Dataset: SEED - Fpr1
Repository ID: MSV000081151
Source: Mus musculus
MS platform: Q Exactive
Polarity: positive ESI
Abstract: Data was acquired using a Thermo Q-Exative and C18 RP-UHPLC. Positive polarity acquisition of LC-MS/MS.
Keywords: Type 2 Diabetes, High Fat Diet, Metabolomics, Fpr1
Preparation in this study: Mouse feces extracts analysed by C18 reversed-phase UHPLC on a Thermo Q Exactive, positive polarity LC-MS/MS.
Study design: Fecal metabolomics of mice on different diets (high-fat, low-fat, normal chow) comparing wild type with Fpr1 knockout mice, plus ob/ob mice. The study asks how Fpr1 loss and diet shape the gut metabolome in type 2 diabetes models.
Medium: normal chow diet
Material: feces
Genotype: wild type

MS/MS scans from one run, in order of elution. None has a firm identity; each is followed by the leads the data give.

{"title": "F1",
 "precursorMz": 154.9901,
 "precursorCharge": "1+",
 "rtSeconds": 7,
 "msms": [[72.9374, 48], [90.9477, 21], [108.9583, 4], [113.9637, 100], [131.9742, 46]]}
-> Likely inorganic or metal-containing ion. Confidence 0.80.

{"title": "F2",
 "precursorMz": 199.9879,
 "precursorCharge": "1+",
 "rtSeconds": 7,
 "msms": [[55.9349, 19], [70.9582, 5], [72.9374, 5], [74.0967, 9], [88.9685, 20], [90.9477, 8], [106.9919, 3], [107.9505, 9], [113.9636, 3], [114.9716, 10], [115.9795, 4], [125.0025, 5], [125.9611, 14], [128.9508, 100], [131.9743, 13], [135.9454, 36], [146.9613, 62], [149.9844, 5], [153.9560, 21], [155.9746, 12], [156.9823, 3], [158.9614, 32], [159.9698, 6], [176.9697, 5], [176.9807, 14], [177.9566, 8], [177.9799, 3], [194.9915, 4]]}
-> Likely inorganic or metal-containing ion. Confidence 0.80.

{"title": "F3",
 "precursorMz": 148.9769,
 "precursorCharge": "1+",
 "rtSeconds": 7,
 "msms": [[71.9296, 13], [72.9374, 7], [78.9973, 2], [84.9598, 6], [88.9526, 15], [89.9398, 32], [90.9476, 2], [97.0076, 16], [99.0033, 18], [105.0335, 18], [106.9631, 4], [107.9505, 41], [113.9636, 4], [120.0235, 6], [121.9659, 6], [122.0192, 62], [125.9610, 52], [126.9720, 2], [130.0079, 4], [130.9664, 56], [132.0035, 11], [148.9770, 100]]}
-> Reads as iron adduct ion (FeC2H7NO3+). Confidence 0.97.

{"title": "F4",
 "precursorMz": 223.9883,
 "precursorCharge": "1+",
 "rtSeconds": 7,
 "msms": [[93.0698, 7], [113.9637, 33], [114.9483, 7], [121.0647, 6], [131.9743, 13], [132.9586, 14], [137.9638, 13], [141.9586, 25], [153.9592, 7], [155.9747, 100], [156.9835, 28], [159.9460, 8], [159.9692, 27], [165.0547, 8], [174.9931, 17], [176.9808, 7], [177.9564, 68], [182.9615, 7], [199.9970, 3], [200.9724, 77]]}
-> Likely inorganic or metal-containing ion. Confidence 0.80.

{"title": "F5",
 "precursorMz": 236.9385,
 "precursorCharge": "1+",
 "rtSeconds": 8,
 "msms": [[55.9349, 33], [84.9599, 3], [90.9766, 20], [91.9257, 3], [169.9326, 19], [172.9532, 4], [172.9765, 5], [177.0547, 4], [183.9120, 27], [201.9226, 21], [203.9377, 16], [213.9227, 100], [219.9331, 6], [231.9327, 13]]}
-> Likely inorganic or metal-containing ion. Confidence 0.80.

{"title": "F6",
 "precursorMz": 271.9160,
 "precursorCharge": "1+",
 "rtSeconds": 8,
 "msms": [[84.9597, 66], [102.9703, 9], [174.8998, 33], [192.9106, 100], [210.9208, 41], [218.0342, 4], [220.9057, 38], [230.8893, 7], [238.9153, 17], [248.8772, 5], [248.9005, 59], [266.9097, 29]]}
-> Likely inorganic or metal-containing ion. Confidence 0.80.

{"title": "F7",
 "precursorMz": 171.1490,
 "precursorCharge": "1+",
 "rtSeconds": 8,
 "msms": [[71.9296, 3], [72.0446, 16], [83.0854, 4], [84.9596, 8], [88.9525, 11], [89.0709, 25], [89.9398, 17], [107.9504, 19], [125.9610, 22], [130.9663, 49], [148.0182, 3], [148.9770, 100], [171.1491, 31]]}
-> Tentative composition C9H19N2O+. Some main peaks are unassigned, so the spectrum may be mixed.

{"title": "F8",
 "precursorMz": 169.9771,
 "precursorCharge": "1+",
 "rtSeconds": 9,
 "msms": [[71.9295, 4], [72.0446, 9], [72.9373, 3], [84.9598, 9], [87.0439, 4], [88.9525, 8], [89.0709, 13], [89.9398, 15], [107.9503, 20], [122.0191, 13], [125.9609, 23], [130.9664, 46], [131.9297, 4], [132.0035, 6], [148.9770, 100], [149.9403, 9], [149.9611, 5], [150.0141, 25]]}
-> Likely inorganic or metal-containing ion. Confidence 0.80.

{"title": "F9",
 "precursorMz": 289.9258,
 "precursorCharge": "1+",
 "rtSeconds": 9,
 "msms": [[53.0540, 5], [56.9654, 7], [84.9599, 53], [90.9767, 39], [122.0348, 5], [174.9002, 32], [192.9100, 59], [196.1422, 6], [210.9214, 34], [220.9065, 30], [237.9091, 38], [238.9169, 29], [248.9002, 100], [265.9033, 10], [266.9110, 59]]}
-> Likely inorganic or metal-containing ion. Confidence 0.80.

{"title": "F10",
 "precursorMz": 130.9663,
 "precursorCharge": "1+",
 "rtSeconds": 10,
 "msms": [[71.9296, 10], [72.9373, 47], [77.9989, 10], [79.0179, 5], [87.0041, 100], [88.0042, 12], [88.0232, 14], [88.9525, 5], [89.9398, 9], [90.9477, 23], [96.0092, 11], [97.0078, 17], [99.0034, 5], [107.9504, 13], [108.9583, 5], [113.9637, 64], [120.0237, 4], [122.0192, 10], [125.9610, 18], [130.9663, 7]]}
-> Reads as iron adduct ion (FeC2H5NO2+). Confidence 0.97.

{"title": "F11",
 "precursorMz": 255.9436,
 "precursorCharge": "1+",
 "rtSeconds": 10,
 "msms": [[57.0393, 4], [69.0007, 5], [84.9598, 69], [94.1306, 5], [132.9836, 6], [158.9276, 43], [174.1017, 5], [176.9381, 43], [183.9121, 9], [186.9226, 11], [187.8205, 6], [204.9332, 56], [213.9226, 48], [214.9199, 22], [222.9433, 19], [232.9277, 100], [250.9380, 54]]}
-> Likely inorganic or metal-containing ion. Confidence 0.80.

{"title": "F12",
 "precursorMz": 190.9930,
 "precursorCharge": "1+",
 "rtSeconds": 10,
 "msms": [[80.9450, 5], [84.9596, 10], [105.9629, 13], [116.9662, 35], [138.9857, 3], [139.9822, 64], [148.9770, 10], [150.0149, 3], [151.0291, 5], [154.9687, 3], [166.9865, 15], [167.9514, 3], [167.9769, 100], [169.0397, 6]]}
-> Likely inorganic or metal-containing ion. Confidence 0.80.

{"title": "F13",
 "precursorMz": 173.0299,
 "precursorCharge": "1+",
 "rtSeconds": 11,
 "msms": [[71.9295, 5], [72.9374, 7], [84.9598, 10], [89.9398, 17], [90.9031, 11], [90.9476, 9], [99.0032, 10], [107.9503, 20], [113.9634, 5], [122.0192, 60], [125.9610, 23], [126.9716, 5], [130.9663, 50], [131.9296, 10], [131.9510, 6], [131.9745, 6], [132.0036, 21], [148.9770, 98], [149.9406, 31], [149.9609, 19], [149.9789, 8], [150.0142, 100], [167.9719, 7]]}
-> Likely inorganic or metal-containing ion. Confidence 0.80.

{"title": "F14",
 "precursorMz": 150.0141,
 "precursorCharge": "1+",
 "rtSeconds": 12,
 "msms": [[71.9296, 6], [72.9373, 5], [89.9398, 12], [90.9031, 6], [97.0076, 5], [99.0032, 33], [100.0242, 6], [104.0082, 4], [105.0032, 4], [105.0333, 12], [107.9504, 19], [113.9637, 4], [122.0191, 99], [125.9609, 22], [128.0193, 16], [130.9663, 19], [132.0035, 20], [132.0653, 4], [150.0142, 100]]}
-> Mass differences fit H2O to 132.0035, CO to 122.0191.

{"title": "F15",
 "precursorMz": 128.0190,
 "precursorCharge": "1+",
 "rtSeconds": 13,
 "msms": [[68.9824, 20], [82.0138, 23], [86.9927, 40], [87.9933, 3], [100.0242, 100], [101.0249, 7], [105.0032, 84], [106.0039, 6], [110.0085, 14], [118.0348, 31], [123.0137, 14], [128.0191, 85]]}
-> Reads as magnesium adduct ion (MgC3H6NO3+). Confidence 0.73.

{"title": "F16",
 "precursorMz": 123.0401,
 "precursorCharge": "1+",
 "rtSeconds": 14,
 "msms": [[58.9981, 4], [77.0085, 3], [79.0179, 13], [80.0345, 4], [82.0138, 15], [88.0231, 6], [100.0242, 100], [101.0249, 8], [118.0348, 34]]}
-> Reads as magnesium adduct ion (MgC4H7N2O+). Confidence 0.89.

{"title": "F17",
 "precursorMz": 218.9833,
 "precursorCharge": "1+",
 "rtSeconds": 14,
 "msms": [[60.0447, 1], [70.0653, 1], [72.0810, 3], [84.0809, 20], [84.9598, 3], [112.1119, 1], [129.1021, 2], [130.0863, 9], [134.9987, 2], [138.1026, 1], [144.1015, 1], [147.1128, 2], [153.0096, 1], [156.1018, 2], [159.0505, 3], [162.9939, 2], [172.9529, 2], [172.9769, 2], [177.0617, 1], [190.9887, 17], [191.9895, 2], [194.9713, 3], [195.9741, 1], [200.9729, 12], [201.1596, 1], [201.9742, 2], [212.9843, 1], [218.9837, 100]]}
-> Tentative composition C7H4N2NaO3S+. This spectrum alone may not be enough to confirm it.

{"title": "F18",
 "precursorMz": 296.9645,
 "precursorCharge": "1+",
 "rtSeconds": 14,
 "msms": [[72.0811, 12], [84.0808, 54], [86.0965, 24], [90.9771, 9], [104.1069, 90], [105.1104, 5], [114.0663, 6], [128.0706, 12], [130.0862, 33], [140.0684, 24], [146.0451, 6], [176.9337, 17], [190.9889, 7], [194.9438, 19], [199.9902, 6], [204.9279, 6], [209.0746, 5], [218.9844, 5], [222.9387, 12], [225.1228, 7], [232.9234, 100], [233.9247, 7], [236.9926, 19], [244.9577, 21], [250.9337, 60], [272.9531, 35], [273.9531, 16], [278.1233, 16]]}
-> Likely inorganic or metal-containing ion. This scan alone may not settle the call. Confidence 0.78.

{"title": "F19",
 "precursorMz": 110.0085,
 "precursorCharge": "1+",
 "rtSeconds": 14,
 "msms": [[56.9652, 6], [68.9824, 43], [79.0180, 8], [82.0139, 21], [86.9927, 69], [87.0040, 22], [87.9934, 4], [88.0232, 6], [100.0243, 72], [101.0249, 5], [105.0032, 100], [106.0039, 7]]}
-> Reads as magnesium adduct ion (MgC3H4NO2+). Confidence 0.96.
